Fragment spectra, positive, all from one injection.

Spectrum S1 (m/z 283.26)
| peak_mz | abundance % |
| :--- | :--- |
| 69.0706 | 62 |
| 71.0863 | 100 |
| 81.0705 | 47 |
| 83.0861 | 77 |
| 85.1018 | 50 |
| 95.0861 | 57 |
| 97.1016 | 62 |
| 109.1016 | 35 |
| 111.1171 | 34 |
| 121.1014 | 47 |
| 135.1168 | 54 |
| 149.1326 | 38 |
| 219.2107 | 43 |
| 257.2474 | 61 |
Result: Small ions: 83.0861 C6H11+, 81.0705 C6H9+, 71.0863 C5H11+, 69.0706 C5H9+. No formula scored well. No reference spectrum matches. It comes off at 2678 s.

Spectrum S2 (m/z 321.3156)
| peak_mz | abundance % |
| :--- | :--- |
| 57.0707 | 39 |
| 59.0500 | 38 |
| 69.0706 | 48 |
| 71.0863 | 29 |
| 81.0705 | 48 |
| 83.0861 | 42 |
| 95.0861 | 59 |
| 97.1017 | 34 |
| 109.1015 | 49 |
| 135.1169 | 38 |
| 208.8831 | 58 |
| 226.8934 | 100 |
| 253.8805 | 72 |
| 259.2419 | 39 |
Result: Small ions: 109.1015 C8H13+, 97.1017 C7H13+, 95.0861 C7H11+, 83.0861 C6H11+, 81.0705 C6H9+, 71.0863 C5H11+, 69.0706 C5H9+, 59.0500 C3H7O+. No formula scored well. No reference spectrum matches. It comes off at 2679 s.

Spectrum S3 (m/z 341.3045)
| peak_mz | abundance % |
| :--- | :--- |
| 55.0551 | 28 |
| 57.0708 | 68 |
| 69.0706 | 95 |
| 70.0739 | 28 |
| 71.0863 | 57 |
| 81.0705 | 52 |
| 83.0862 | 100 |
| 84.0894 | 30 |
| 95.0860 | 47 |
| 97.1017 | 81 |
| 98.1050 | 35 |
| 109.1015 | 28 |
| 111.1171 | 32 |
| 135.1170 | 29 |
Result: Small ions: 135.1170 C10H15+, 111.1171 C8H15+, 109.1015 C8H13+, 97.1017 C7H13+, 95.0860 C7H11+, 83.0862 C6H11+, 81.0705 C6H9+, 71.0863 C5H11+, 69.0706 C5H9+, 55.0551 C4H7+. No formula scored well. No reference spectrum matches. It comes off at 2680 s.

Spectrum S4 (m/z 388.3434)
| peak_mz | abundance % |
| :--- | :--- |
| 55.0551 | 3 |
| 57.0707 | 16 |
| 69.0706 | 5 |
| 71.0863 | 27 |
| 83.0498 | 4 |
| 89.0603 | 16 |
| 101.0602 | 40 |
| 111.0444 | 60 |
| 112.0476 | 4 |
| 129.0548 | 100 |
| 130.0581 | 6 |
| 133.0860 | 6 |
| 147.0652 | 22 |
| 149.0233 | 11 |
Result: Small ions: 129.0548 C6H9O3+, 111.0444 C6H7O2+, 101.0602 C5H9O2+, 89.0603 C4H9O2+, 71.0863 C5H11+. Commonly read as 89.0603 (polyethylene glycol unit), though other structures fit. No formula scored well. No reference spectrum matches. It comes off at 2681 s.

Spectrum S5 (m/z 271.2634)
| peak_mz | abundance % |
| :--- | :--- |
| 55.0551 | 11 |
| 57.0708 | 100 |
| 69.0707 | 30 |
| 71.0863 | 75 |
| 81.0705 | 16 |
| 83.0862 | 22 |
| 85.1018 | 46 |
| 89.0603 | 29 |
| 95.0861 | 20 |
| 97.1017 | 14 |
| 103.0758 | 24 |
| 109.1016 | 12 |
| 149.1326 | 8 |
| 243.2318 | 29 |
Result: Small ions: 103.0758 C5H11O2+, 97.1017 C7H13+, 89.0603 C4H9O2+, 85.1018 C6H13+, 83.0862 C6H11+, 71.0863 C5H11+, 69.0707 C5H9+. Commonly read as 89.0603 (polyethylene glycol unit), though other structures fit. No formula scored well. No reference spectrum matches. It comes off at 2681 s.

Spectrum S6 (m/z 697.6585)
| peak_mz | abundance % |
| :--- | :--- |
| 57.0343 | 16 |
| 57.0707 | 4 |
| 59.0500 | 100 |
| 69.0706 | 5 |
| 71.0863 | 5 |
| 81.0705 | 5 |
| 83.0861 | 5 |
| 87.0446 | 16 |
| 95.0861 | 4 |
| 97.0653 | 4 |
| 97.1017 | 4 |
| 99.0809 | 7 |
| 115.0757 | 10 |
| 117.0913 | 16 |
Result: Small ions: 117.0913 C6H13O2+, 115.0757 C6H11O2+, 99.0809 C6H11O+, 87.0446 C4H7O2+, 83.0861 C6H11+, 81.0705 C6H9+, 69.0706 C5H9+, 59.0500 C3H7O+. No formula scored well. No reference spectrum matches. It comes off at 2681 s.

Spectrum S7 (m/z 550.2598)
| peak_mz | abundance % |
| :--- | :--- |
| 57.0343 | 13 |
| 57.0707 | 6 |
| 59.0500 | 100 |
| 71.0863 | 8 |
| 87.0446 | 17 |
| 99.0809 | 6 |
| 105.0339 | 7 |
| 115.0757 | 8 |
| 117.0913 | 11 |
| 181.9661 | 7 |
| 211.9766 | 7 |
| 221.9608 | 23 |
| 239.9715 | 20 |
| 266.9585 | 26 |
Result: Small ions: 117.0913 C6H13O2+, 115.0757 C6H11O2+, 99.0809 C6H11O+, 87.0446 C4H7O2+, 71.0863 C5H11+, 59.0500 C3H7O+, 57.0707 C4H9+. No formula scored well. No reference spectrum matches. It comes off at 2682 s.

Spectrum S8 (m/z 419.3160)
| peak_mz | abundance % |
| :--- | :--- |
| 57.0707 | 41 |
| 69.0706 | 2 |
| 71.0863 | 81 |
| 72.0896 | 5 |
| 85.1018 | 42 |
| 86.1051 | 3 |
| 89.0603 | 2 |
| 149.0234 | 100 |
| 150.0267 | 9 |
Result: Small ions: 85.1018 C6H13+, 71.0863 C5H11+. No formula scored well. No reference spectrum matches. It comes off at 2683 s.

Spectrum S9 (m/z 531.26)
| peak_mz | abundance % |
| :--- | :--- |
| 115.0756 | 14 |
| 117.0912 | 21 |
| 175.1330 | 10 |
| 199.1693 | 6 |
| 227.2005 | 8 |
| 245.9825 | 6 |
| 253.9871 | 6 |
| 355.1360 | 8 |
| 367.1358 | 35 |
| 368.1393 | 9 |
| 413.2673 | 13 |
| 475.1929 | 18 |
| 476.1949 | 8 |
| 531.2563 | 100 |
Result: Small ions: 117.0912 C6H13O2+, 115.0756 C6H11O2+. No formula scored well. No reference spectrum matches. It comes off at 2684 s.

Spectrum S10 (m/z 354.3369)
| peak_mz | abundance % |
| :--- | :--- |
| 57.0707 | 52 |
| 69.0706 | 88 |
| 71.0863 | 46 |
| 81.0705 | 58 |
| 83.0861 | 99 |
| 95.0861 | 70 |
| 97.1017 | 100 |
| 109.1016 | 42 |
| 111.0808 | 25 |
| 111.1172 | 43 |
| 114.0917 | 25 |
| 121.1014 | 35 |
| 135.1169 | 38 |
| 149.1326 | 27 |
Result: Small ions: 121.1014 C9H13+, 114.0917 C6H12NO+, 111.1172 C8H15+, 111.0808 C7H11O+, 109.1016 C8H13+, 97.1017 C7H13+, 95.0861 C7H11+, 83.0861 C6H11+, 81.0705 C6H9+, 71.0863 C5H11+, 69.0706 C5H9+. No formula scored well. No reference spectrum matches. It comes off at 2685 s.

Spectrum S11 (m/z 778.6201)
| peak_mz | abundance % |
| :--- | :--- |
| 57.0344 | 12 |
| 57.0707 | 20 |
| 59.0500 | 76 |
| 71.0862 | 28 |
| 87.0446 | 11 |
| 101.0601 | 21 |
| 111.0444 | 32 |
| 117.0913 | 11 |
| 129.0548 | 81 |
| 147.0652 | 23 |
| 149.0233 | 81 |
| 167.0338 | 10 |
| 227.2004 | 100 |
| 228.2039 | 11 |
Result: Small ions: 129.0548 C6H9O3+, 117.0913 C6H13O2+, 111.0444 C6H7O2+, 101.0601 C5H9O2+, 87.0446 C4H7O2+, 71.0862 C5H11+, 59.0500 C3H7O+, 57.0707 C4H9+. No formula scored well. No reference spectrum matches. It comes off at 2686 s.

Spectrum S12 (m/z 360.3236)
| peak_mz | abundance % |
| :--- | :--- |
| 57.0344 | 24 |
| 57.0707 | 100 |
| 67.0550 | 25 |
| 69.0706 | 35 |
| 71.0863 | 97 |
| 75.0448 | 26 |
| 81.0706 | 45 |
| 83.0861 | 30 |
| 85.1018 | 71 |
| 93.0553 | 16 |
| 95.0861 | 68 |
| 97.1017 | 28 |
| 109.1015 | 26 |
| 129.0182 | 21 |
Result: Small ions: 109.1015 C8H13+, 97.1017 C7H13+, 95.0861 C7H11+, 93.0553 C3H9O3+, 85.1018 C6H13+, 83.0861 C6H11+, 81.0706 C6H9+, 75.0448 C3H7O2+, 71.0863 C5H11+, 69.0706 C5H9+, 67.0550 C5H7+, 57.0707 C4H9+. No formula scored well. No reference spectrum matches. It comes off at 2686 s.

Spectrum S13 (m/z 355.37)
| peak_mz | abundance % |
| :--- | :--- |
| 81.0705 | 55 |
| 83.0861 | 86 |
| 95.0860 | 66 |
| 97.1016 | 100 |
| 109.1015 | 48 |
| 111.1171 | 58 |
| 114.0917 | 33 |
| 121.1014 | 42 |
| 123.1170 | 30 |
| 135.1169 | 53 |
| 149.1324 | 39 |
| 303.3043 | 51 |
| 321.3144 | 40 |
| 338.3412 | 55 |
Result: Small ions: 123.1170 C9H15+, 121.1014 C9H13+, 114.0917 C6H12NO+, 111.1171 C8H15+, 109.1015 C8H13+, 97.1016 C7H13+, 95.0860 C7H11+, 83.0861 C6H11+, 81.0705 C6H9+. No formula scored well. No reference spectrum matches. It comes off at 2687 s.

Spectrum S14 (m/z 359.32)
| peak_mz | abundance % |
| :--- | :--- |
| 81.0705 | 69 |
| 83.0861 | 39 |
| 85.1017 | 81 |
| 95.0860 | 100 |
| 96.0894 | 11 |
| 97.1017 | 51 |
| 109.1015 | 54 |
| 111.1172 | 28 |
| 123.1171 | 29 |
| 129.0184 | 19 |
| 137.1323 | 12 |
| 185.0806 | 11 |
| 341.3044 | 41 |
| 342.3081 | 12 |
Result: Small ions: 123.1171 C9H15+, 111.1172 C8H15+, 109.1015 C8H13+, 97.1017 C7H13+, 95.0860 C7H11+, 85.1017 C6H13+, 83.0861 C6H11+, 81.0705 C6H9+. No formula scored well. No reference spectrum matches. It comes off at 2687 s.

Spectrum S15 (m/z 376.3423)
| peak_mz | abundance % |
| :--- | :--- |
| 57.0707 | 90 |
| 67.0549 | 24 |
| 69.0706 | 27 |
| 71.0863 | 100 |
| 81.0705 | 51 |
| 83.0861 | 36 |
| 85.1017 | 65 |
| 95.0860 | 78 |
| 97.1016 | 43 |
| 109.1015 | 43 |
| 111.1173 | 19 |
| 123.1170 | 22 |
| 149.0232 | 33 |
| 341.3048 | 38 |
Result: Small ions: 123.1170 C9H15+, 111.1173 C8H15+, 109.1015 C8H13+, 97.1016 C7H13+, 95.0860 C7H11+, 85.1017 C6H13+, 83.0861 C6H11+, 81.0705 C6H9+, 71.0863 C5H11+, 69.0706 C5H9+, 67.0549 C5H7+. No formula scored well. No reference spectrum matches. It comes off at 2688 s.

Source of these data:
Source: Theonella swinhoei
Mass spectrometer: Q Exactive
Material: whole sponge
Strain: yellow chemotype
Dataset: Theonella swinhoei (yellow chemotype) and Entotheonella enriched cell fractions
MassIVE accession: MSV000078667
